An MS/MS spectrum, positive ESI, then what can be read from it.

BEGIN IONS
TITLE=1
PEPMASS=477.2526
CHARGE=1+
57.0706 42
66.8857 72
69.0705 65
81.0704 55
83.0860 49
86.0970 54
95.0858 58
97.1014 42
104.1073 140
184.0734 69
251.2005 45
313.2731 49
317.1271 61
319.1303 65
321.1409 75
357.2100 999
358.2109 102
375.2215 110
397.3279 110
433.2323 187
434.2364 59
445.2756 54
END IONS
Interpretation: By mass alone: 104.1073 C5H14NO+, 95.0858 C7H11+, 86.0970 C5H12N+, 81.0704 C6H9+, 69.0705 C5H9+. No confident formula. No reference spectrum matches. Eluted at 1750 s.

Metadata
Organism: Bathymodiolus azoricus
Instrument: Q Exactive
Preparation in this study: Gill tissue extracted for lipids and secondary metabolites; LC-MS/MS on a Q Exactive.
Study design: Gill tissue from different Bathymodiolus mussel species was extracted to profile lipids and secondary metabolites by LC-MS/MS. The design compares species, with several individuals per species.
Material: gill tissue
Project: Bathymodiolus comp
Keywords: metabolomics
Repository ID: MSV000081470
